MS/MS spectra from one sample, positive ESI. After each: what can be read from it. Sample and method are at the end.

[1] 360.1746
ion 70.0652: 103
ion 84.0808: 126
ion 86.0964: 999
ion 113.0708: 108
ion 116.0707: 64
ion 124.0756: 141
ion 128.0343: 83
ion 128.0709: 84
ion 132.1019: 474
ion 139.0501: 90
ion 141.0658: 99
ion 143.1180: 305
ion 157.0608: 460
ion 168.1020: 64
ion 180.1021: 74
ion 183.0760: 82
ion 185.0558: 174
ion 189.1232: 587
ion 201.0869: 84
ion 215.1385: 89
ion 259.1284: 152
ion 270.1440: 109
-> Ion C15H26N3O7+, likely [M+H]+ of C15H25N3O7; structure open. Retention time: 2.9 min.
Peaks: m/z 70.0652 C4H8N+ | m/z 84.0808 C5H10N+ | m/z 86.0964 C5H12N+ | m/z 113.0708 C5H9N2O+ | m/z 116.0707 C5H10NO2+ | m/z 124.0756 C7H10NO+ | m/z 128.0343 C5H6NO3+ | m/z 128.0709 C6H10NO2+ | m/z 132.1019 C6H14NO2+ | m/z 139.0501 C6H7N2O2+ | m/z 141.0658 C6H9N2O2+ | m/z 143.1180 C7H15N2O+ | m/z 157.0608 C6H9N2O3+ | m/z 168.1020 C9H14NO2+ | m/z 180.1021 C10H14NO2+ | m/z 183.0760 C8H11N2O3+ | m/z 185.0558 C7H9N2O4+ | m/z 189.1232 C8H17N2O3+ | m/z 201.0869 C8H13N2O4+ | m/z 215.1385 C10H19N2O3+ | m/z 259.1284 C11H19N2O5+ | m/z 270.1440 C12H20N3O4+ (C3H6O3 lost)

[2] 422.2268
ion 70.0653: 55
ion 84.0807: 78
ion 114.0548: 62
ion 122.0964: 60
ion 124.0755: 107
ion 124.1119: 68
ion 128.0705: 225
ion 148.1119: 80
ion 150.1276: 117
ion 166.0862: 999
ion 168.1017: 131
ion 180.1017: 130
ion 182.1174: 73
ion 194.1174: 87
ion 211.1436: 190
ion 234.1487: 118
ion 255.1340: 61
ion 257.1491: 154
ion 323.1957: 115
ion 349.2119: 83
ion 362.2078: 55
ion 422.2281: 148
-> Ion C21H32N3O6+, likely [M+H]+ of C21H31N3O6; structure open. Retention time: 3.1 min.
Peaks: m/z 70.0653 C4H8N+ | m/z 84.0807 C5H10N+ | m/z 114.0548 C5H8NO2+ | m/z 122.0964 C8H12N+ | m/z 124.0755 C7H10NO+ | m/z 124.1119 C8H14N+ | m/z 128.0705 C6H10NO2+ | m/z 148.1119 C10H14N+ | m/z 150.1276 C10H16N+ | m/z 166.0862 C9H12NO2+ | m/z 168.1017 C9H14NO2+ | m/z 180.1017 C10H14NO2+ | m/z 182.1174 C10H16NO2+ | m/z 194.1174 C11H16NO2+ | m/z 211.1436 C11H19N2O2+ | m/z 234.1487 C14H20NO2+ | m/z 255.1340 C12H19N2O4+ | m/z 257.1491 C12H21N2O4+ | m/z 323.1957 C17H27N2O4+ (C4H5NO2 lost) | m/z 349.2119 C19H29N2O4+ (C2H3NO2 lost) | m/z 362.2078 C19H28N3O4+ (C2H4O2 lost) | m/z 422.2281 precursor

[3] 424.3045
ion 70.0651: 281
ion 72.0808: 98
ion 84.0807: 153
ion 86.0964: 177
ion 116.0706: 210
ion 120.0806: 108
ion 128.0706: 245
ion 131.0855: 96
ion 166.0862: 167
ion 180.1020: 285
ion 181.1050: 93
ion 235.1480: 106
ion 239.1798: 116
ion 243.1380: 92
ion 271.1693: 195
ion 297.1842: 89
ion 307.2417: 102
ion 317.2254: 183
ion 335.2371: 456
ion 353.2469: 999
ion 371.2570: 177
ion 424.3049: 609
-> Best ion formula, uncertain: C24H42NO5+. Likely class: Steroids and steroid derivatives. Retention time: 2.9 min.
Peaks: m/z 70.0651 C4H8N+ | m/z 72.0808 C4H10N+ | m/z 84.0807 C5H10N+ | m/z 86.0964 C5H12N+ | m/z 116.0706 C5H10NO2+ | m/z 120.0806 C8H10N+ | m/z 128.0706 C6H10NO2+ | m/z 131.0855 C10H11+ | m/z 166.0862 C9H12NO2+ | m/z 180.1020 C10H14NO2+ | m/z 307.2417 C23H31+ | m/z 335.2371 C24H31O+ (H11NO4 lost) | m/z 353.2469 C24H33O2+ (H9NO3 lost) | m/z 371.2570 C24H35O3+ (2 H2O + NH3 lost) | m/z 424.3049 precursor
Ranked candidates for C24H38O5 [M+NH4]+: 7-Ketodeoxycholic acid, CC(CCC(=O)O)C1CCC2C3C(=O)CC4CC(O)CCC4(C)C3CC(O)C12C, p=0.30 | 3-alpha-7-beta-12-keto, CC(CCC(=O)O)C1CCC2C3C(O)CC4CC(O)CCC4(C)C3CC(=O)C12C, p=0.08 | none of these, p=0.62

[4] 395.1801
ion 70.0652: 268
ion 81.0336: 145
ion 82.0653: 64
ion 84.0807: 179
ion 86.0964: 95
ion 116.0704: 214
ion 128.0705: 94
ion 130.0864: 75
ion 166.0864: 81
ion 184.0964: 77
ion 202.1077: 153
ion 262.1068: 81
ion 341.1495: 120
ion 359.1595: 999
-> Best ion formula, uncertain: C19H27N2O7+. Another ion of the same compound would help confirm this. Retention time: 2.8 min.
Peaks: m/z 70.0652 C4H8N+ | m/z 81.0336 C5H5O+ | m/z 82.0653 C5H8N+ | m/z 84.0807 C5H10N+ | m/z 86.0964 C5H12N+ | m/z 116.0704 C5H10NO2+ | m/z 128.0705 C6H10NO2+ | m/z 130.0864 C6H12NO2+ | m/z 166.0864 C9H12NO2+ | m/z 184.0964 C9H14NO3+ | m/z 202.1077 C9H16NO4+ | m/z 262.1068 C14H16NO4+ | m/z 341.1495 C19H21N2O4+ (3 H2O lost) | m/z 359.1595 C19H23N2O5+ (2 H2O lost)

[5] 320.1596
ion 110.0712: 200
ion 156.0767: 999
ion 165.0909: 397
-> Formula candidates: C16H22N3O4+ 0.65. Top candidate: [M+H]+ of C16H21N3O4. Assuming C16H22N3O4+: main product ions: 165.0909 C10H13O2+, 156.0767 C6H10N3O2+, 110.0712 C5H8N3+. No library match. Retention time: 2.6 min.

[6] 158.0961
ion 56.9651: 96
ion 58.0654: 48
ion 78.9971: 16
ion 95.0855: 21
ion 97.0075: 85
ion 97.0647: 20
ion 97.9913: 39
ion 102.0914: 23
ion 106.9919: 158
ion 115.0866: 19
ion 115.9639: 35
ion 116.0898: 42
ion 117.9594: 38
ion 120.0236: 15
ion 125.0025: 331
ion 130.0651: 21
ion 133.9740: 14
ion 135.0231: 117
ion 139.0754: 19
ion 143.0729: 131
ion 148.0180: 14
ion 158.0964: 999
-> Best ion formula, uncertain: C11H12N+. The call may need more than this one scan. Retention time: 2.7 min.

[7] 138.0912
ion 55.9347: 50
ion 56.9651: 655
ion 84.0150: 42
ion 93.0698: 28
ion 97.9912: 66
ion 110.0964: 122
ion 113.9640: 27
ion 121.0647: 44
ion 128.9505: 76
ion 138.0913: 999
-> Best ion formula, uncertain: C8H12NO+. Retention time: 2.6 min.

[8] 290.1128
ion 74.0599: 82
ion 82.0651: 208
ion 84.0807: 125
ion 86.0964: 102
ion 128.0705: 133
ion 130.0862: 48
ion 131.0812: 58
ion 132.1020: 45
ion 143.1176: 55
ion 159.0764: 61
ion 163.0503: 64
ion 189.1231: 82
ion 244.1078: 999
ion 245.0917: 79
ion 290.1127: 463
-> Best ion formula, uncertain: C14H16N3O4+. Retention time: 2.7 min.
Peaks: m/z 74.0599 C3H8NO+ | m/z 82.0651 C5H8N+ | m/z 84.0807 C5H10N+ | m/z 128.0705 C6H10NO2+ | m/z 130.0862 C6H12NO2+ | m/z 131.0812 C5H11N2O2+ | m/z 159.0764 C6H11N2O3+ | m/z 163.0503 C8H7N2O2+ | m/z 244.1078 C13H14N3O2+ (CH2O2 lost) | m/z 245.0917 C13H13N2O3+ (CH3NO lost) | m/z 290.1127 precursor

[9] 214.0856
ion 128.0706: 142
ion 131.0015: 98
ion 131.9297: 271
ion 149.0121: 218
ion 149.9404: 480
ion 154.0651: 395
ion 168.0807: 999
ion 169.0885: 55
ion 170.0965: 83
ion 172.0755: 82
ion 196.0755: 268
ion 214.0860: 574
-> The ion is C13H12NO2+. A better scan would help confirm this. Retention time: 2.7 min.
Peaks: m/z 154.0651 C11H8N+ (C2H4O2 lost) | m/z 168.0807 C12H10N+ (CH2O2 lost) | m/z 170.0965 C12H12N+ (CO2 lost) | m/z 172.0755 C11H10NO+ (C2H2O lost) | m/z 196.0755 C13H10NO+ (H2O lost) | m/z 214.0860 precursor

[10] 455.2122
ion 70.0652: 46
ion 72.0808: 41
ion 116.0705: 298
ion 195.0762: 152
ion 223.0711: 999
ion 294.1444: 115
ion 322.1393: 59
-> Best ion formula, uncertain: C20H31N4O8+. Another ion of the same compound would help confirm this. Retention time: 2.7 min.
Peaks: m/z 70.0652 C4H8N+ | m/z 72.0808 C4H10N+ | m/z 116.0705 C5H10NO2+ | m/z 195.0762 C9H11N2O3+ | m/z 223.0711 C10H11N2O4+ | m/z 294.1444 C14H20N3O4+ | m/z 322.1393 C15H20N3O5+

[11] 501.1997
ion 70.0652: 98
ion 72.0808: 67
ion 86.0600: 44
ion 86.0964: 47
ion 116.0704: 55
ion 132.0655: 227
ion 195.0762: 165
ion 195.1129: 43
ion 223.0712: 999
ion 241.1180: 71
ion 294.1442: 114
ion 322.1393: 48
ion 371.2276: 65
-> By mass alone: 132.0655 C5H10NO3+, 116.0704 C5H10NO2+, 72.0808 C4H10N+, 70.0652 C4H8N+. Formula candidates: C21H33N4O8S+ 0.16. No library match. Retention time: 2.8 min.

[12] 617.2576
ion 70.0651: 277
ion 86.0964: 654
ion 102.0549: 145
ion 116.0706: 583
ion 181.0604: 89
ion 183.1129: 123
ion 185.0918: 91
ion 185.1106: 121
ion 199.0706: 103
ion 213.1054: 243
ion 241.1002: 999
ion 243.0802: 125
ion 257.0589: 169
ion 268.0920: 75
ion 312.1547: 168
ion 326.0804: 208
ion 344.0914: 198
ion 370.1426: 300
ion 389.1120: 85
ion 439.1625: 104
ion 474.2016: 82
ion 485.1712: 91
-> By mass alone: 116.0706 C5H10NO2+, 102.0549 C4H8NO2+, 86.0964 C5H12N+, 70.0651 C4H8N+. Commonly read as 86.0964 (leucine or isoleucine immonium), 70.0651 (proline immonium), though other structures fit. No confident formula. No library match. Retention time: 2.9 min.

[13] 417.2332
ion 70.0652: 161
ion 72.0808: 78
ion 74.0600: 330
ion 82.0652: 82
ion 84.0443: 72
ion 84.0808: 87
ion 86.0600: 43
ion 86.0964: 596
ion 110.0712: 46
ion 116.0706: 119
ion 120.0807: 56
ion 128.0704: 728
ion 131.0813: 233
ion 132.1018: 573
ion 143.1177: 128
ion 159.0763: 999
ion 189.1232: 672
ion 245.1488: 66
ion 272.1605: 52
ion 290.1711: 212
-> Ion C18H33N4O7+, likely [M+H]+ of C18H32N4O7; structure open. A better scan would help confirm this. Retention time: 2.6 min.
Peaks: m/z 70.0652 C4H8N+ | m/z 72.0808 C4H10N+ | m/z 74.0600 C3H8NO+ | m/z 82.0652 C5H8N+ | m/z 84.0443 C4H6NO+ | m/z 84.0808 C5H10N+ | m/z 86.0600 C4H8NO+ | m/z 86.0964 C5H12N+ | m/z 110.0712 C5H8N3+ | m/z 116.0706 C5H10NO2+ | m/z 120.0807 C8H10N+ | m/z 128.0704 C6H10NO2+ | m/z 131.0813 C5H11N2O2+ | m/z 132.1018 C6H14NO2+ | m/z 143.1177 C7H15N2O+ | m/z 159.0763 C6H11N2O3+ | m/z 189.1232 C8H17N2O3+ | m/z 245.1488 C11H21N2O4+ | m/z 272.1605 C12H22N3O4+ | m/z 290.1711 C12H24N3O5+

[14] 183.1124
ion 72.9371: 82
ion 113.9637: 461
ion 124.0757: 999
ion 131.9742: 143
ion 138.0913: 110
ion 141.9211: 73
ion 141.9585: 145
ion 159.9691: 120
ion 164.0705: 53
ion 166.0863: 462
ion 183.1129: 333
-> Best ion formula, uncertain: C9H15N2O2+. Another ion of the same compound would help confirm this. Retention time: 2.9 min.
Peaks: m/z 124.0757 C7H10NO+ (C2H5NO lost) | m/z 138.0913 C8H12NO+ (CH3NO lost) | m/z 166.0863 C9H12NO2+ (NH3 lost) | m/z 183.1129 precursor

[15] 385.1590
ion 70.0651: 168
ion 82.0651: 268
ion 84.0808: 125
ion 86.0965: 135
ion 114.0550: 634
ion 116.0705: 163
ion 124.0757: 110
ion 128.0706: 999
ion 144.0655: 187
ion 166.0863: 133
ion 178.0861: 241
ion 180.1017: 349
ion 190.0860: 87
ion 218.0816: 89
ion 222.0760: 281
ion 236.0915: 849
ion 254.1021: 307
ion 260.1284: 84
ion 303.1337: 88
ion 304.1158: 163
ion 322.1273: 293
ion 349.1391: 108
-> Best ion formula, uncertain: C17H25N2O8+. Retention time: 3.0 min.
Peaks: m/z 70.0651 C4H8N+ | m/z 82.0651 C5H8N+ | m/z 84.0808 C5H10N+ | m/z 86.0965 C5H12N+ | m/z 114.0550 C5H8NO2+ | m/z 116.0705 C5H10NO2+ | m/z 124.0757 C7H10NO+ | m/z 128.0706 C6H10NO2+ | m/z 144.0655 C6H10NO3+ | m/z 166.0863 C9H12NO2+ | m/z 178.0861 C10H12NO2+ | m/z 180.1017 C10H14NO2+ | m/z 190.0860 C11H12NO2+ | m/z 218.0816 C12H12NO3+ | m/z 222.0760 C11H12NO4+ | m/z 236.0915 C12H14NO4+ | m/z 254.1021 C12H16NO5+ | m/z 260.1284 C15H18NO3+ | m/z 303.1337 C16H19N2O4+ (CH6O4 lost) | m/z 304.1158 C13H20O8+• | m/z 322.1273 C16H20NO6+ (CH5NO2 lost) | m/z 349.1391 C17H21N2O6+ (2 H2O lost)
Ranked candidates for C17H24N2O8 [M+H]+: COc1cc(OC)cc(OCCCNC2COC3C(O[N+](=O)[O-])COC23)c1, p=0.05 | COc1cccc(OCCCNC2COC3C(O[N+](=O)[O-])COC23)c1OC, p=0.05 | CC(C)CC1OC(=O)COC(=O)CNC(=O)C2CCCN2C(=O)COC1=O (in silico), p=0.04 | none of these, p=0.86

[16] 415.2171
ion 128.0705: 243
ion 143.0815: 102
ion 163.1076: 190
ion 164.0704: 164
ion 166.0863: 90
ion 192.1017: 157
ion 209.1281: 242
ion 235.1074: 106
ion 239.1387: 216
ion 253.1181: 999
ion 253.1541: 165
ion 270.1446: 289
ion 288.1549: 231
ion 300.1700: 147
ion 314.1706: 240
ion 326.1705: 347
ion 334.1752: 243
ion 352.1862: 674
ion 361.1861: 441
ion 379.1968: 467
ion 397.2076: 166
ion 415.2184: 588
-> Best ion formula, uncertain: C18H31N4O7+. Retention time: 3.0 min.
Peaks: m/z 128.0705 C6H10NO2+ | m/z 143.0815 C6H11N2O2+ | m/z 163.1076 C6H15N2O3+ | m/z 164.0704 C9H10NO2+ | m/z 166.0863 C9H12NO2+ | m/z 192.1017 C11H14NO2+ | m/z 209.1281 C11H17N2O2+ | m/z 235.1074 C12H15N2O3+ | m/z 239.1387 C12H19N2O3+ | m/z 253.1181 C12H17N2O4+ | m/z 253.1541 C13H21N2O3+ | m/z 270.1446 C12H20N3O4+ | m/z 288.1549 C12H22N3O5+ | m/z 300.1700 C17H22N3O2+ | m/z 314.1706 C14H24N3O5+ | m/z 326.1705 C15H24N3O5+ (C3H7NO2 lost) | m/z 334.1752 C17H24N3O4+ (CH7NO3 lost) | m/z 352.1862 C17H26N3O5+ (CH5NO2 lost) | m/z 361.1861 C18H25N4O4+ (3 H2O lost) | m/z 379.1968 C18H27N4O5+ (2 H2O lost) | m/z 397.2076 C18H29N4O6+ (H2O lost) | m/z 415.2184 precursor

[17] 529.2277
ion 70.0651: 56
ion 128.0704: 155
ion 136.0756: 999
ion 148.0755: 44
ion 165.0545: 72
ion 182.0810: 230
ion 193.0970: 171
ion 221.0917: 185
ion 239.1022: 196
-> Best ion formula, uncertain: C26H33N4O8+. Retention time: 2.7 min.
Peaks: m/z 70.0651 C4H8N+ | m/z 128.0704 C6H10NO2+ | m/z 136.0756 C8H10NO+ | m/z 148.0755 C9H10NO+ | m/z 165.0545 C9H9O3+ | m/z 182.0810 C9H12NO3+ | m/z 193.0970 C10H13N2O2+ | m/z 221.0917 C11H13N2O3+ | m/z 239.1022 C11H15N2O4+

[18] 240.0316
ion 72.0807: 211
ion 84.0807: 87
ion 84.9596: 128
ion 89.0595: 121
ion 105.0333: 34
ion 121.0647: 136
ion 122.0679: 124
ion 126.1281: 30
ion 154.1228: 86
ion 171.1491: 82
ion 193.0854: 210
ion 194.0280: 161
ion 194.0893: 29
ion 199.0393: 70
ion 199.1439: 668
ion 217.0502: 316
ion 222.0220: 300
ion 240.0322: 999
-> Mass differences fit H2O to 222.0220, CH2O2 to 194.0280. By mass alone: 121.0647 C8H9O+. No confident formula. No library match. Retention time: 3.0 min.

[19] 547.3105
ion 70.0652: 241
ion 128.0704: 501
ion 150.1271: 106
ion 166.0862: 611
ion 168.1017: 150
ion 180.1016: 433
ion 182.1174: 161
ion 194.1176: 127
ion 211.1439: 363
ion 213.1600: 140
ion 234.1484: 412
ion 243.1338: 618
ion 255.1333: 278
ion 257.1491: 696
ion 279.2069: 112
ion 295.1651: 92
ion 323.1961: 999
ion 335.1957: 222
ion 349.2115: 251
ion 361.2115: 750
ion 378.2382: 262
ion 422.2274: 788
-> By mass alone: 128.0704 C6H10NO2+, 70.0652 C4H8N+. Commonly read as 70.0652 (proline immonium), though other structures fit. Formula candidates: C28H43N4O7+ 0.31. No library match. Retention time: 3.1 min.

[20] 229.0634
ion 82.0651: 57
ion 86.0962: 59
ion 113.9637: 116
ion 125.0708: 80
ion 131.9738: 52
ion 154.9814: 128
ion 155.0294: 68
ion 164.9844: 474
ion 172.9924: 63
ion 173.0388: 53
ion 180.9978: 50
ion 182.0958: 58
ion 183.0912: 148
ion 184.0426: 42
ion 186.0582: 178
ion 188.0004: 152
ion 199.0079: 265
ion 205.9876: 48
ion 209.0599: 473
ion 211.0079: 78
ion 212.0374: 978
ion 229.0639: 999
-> Likely iron adduct ion: FeC11H18Na+. Retention time: 3.0 min.

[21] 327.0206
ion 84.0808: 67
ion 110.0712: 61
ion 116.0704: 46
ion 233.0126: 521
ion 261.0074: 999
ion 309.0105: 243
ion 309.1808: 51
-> [M+H]+ of C11H10N4O4S2; best candidate, uncertain: Hirudonucleodisulfide b, CSc1c(C(O)CO)sc2nc3[nH]c(=O)[nH]c(=O)c3nc12. Likely class: Pteridines and derivatives. Retention time: 2.7 min.
Peaks: m/z 110.0712 C5H8N3+ | m/z 233.0126 C9H5N4O2S+ (C2H6O2S lost) | m/z 309.0105 C11H9N4O3S2+ (H2O lost)
Ranked candidates for C11H10N4O4S2 [M+H]+: Hirudonucleodisulfide b, CSc1c(C(O)CO)sc2nc3[nH]c(=O)[nH]c(=O)c3nc12, p=0.67 | none of these, p=0.33

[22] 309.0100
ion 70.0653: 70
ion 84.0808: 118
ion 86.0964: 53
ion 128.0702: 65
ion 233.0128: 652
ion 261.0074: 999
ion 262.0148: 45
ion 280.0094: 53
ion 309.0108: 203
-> Best ion formula, uncertain: C11H9N4O3S2+. Another ion of the same compound would help confirm this. Retention time: 2.7 min.
Peaks: m/z 233.0128 C9H5N4O2S+ (C2H4OS lost) | m/z 309.0108 precursor

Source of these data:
Sample origin: Panthera leo
Instrument: Q Exactive
Study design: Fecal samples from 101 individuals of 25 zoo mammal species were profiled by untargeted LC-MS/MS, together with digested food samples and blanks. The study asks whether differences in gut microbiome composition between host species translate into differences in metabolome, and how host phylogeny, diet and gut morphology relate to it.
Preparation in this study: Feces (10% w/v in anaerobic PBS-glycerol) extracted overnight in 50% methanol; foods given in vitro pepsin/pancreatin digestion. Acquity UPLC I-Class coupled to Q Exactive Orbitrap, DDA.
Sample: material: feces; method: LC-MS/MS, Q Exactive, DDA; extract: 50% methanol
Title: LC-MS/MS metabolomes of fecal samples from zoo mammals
